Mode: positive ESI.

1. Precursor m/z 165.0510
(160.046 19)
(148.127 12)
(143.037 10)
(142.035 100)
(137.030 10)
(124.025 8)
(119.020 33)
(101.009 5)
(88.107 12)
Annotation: Likely magnesium adduct ion: MgC6H9N2O2+. A better scan would help confirm this. Eluted at 8.4 min.

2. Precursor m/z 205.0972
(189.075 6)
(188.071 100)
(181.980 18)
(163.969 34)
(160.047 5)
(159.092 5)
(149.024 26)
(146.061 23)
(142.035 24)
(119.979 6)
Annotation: Fragments with one fitting formula: 159.092 C10H11N2+. Formula: undetermined. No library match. Eluted at 8.4 min.

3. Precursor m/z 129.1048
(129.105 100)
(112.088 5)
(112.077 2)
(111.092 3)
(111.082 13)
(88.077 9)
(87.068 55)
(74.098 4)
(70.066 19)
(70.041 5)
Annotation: Fragments with one fitting formula: 111.092 C6H11N2+, 88.077 C4H10NO+. Formula: undetermined. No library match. Eluted at 7.8 min.

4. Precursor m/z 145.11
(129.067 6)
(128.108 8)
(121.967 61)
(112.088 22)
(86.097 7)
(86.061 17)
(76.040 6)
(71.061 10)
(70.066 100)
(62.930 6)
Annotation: Fragments with one fitting formula: 128.108 C7H14NO+, 112.088 C5H10N3+, 86.097 C5H12N+, 86.061 C4H8NO+. Formula: undetermined. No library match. Eluted at 8.3 min.

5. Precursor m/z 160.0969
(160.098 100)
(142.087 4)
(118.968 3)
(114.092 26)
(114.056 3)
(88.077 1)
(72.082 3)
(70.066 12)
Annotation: Fragments with one fitting formula: 142.087 C7H12NO2+, 114.092 C6H12NO+, 114.056 C5H8NO2+, 88.077 C4H10NO+. Formula: undetermined. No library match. Eluted at 8.2 min.

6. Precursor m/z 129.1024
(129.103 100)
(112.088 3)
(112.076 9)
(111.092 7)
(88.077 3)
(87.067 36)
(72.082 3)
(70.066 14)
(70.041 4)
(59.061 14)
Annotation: Fragments with one fitting formula: 112.076 C6H10NO+, 111.092 C6H11N2+, 72.082 C4H10N+. Formula: undetermined. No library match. Eluted at 8.3 min.

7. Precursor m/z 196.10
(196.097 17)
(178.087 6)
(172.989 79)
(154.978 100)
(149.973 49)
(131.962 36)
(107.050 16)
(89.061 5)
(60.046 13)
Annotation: Fragments with one fitting formula: 89.061 C4H9O2+. Formula: undetermined. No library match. Eluted at 8.3 min.

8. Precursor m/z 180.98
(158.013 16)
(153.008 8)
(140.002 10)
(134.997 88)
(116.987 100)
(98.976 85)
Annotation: Likely calcium adduct ion: CaC4H3N3O3+. Eluted at 7.3 min.

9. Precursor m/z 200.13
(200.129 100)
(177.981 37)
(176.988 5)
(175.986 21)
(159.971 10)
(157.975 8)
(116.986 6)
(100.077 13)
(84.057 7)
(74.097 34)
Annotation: Fragments with one fitting formula: 100.077 C5H10NO+. Formula: undetermined. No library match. Eluted at 8.2 min.

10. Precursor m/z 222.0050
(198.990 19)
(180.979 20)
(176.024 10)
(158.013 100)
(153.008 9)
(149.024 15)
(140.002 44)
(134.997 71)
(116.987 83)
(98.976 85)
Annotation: Likely calcium adduct ion: CaC6H9NO4Na+. Eluted at 7.8 min.

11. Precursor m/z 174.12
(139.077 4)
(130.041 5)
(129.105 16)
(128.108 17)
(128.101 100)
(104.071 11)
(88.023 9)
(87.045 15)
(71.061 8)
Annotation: Formula: undetermined. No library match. Eluted at 7.6 min.

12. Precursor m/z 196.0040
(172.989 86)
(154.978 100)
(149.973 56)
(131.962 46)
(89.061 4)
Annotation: Reads as inorganic or metal-containing ion. Eluted at 8.4 min.

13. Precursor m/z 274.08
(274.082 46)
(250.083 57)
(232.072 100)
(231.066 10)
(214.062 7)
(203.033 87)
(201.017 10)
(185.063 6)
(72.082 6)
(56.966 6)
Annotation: Formula: undetermined. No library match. Eluted at 7.4 min.

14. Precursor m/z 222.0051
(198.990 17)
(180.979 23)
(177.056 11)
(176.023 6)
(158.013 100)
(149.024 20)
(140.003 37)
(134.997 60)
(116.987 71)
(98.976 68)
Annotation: Likely calcium adduct ion: CaC6H9NO4Na+. Eluted at 7.2 min.

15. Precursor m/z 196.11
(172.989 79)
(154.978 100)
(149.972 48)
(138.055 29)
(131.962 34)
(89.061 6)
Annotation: Fragments with one fitting formula: 138.055 C7H8NO2+, 89.061 C4H9O2+. Formula: undetermined. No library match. Eluted at 7.4 min.

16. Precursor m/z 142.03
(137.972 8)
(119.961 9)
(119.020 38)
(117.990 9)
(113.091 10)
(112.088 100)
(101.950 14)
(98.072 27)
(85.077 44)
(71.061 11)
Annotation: Formula: undetermined. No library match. Eluted at 8.4 min.

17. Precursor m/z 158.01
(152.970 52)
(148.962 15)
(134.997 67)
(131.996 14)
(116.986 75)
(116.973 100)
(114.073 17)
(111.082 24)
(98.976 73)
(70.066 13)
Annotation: Reads as inorganic or metal-containing ion. Eluted at 7.6 min.

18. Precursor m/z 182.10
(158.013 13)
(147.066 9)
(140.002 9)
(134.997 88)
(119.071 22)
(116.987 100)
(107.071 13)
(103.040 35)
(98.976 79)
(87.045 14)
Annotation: Fragments with one fitting formula: 107.071 C4H11O3+. Formula: undetermined. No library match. Eluted at 7.7 min.

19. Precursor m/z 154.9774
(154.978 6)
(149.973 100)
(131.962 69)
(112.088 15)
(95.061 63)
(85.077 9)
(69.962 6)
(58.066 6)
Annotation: Formula: undetermined. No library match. Eluted at 8.2 min.

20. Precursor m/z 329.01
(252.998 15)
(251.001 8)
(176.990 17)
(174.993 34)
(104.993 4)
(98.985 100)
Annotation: Formula: undetermined. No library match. Eluted at 8.0 min.

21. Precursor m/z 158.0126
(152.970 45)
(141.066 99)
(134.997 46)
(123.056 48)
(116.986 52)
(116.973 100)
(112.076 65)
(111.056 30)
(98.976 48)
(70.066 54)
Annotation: Reads as inorganic or metal-containing ion. A better scan would help confirm this. Eluted at 7.1 min.

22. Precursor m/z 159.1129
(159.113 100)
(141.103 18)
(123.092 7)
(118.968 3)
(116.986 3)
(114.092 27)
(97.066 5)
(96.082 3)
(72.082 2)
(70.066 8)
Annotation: Fragments with one fitting formula: 141.103 C7H13N2O+, 114.092 C6H12NO+, 97.066 C6H9O+, 96.082 C6H10N+. Formula: undetermined. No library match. Eluted at 8.3 min.

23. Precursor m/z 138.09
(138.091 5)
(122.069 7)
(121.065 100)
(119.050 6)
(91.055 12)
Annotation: Fragments with one fitting formula: 121.065 C8H9O+. Formula: undetermined. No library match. Eluted at 8.3 min.

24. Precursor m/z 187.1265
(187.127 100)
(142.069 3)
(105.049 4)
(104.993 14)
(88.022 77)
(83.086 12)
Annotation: Fragments with one fitting formula: 83.086 C6H11+. Formula: undetermined. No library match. Eluted at 8.2 min.

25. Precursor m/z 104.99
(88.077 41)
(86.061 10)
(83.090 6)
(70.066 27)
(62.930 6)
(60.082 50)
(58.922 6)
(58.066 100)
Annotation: Formula: undetermined. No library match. Eluted at 7.7 min.

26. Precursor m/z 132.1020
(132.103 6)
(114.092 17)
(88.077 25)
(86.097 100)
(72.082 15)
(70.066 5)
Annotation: Fragments with one fitting formula: 114.092 C6H12NO+, 88.077 C4H10NO+, 86.097 C5H12N+. Formula: undetermined. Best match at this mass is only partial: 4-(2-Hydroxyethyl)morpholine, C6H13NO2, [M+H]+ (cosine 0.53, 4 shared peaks). Eluted at 7.4 min.

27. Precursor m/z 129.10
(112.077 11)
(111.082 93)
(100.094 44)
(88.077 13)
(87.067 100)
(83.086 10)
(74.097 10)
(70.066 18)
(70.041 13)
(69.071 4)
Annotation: Formula: undetermined. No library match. Eluted at 7.6 min.

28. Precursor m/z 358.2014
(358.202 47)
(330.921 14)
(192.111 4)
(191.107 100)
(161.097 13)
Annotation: Formula: undetermined. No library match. Eluted at 8.1 min.

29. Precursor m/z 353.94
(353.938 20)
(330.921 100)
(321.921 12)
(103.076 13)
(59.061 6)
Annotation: Reads as inorganic or metal-containing ion. Eluted at 8.1 min.

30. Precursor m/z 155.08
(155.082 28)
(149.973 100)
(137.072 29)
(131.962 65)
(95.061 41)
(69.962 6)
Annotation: Formula: undetermined. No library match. Eluted at 7.9 min.

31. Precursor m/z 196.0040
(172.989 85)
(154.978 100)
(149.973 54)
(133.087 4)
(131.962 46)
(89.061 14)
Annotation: Reads as inorganic or metal-containing ion. Eluted at 7.0 min.

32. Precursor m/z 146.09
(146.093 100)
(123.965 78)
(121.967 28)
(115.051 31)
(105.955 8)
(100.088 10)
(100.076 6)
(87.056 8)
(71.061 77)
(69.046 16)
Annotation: Formula: undetermined. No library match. Eluted at 8.0 min.

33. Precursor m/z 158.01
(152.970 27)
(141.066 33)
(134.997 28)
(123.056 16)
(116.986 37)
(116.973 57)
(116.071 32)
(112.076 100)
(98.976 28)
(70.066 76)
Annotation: Reads as inorganic or metal-containing ion. A better scan would help confirm this. Eluted at 7.3 min.

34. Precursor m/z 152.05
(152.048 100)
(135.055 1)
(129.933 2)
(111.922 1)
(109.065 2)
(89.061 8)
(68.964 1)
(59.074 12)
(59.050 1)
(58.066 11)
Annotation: Fragments with one fitting formula: 89.061 C4H9O2+. Formula: undetermined. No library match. Eluted at 7.2 min.

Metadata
Species: Avena barbata
Mass spectrometer: Q Exactive
Study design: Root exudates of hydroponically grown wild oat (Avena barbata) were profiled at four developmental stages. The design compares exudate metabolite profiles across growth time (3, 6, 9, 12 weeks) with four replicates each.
Preparation in this study: Root exudates extracted with methanol; LC-MS/MS on Q Exactive in positive ionization mode.
Extract: methanol
Setting: hydroponic culture
Time: 12 weeks
Material: root exudate
Method: positive mode, MS/MS, Q Exactive
Title: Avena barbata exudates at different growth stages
